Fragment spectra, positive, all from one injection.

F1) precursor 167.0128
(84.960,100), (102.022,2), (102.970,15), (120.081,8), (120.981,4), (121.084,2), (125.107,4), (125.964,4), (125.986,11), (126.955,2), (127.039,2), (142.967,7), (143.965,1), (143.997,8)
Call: Likely inorganic or metal-containing ion. Confidence 0.80. RT 315 s.

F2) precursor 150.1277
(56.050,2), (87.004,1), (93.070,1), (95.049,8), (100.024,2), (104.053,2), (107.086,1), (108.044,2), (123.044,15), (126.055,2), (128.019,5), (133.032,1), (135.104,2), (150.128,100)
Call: Tentative composition C10H16N+. This spectrum alone may not be enough to confirm it. RT 316 s.

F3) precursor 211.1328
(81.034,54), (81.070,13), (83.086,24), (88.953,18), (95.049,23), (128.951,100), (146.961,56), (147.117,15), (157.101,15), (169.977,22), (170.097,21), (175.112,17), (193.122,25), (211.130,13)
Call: Likely formula C12H18O3 ([M+H]+, ion C12H19O3+). Confidence 0.92. RT 317 s.
Assigned peaks: 81.034 = C5H5O+ | 81.070 = C6H9+ | 83.086 = C6H11+ | 95.049 = C6H7O+ | 147.117 = C11H15+ (loss of CH2O2 + H2O) | 157.101 = C12H13+ (loss of 3 H2O) | 175.112 = C12H15O+ (loss of 2 H2O) | 193.122 = C12H17O2+ (loss of H2O)
Chance of each structure for C12H18O3 [M+H]+: 2-furan-octanoic acid, O=C(O)CCCCCCCc1ccco1 (29%) | other (71%)

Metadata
Study organism: Mammalia
Mass spectrometer: Q Exactive
Extract: 50% methanol
Method: LC-MS/MS, Q Exactive, DDA
Material: in vitro digested food
Title: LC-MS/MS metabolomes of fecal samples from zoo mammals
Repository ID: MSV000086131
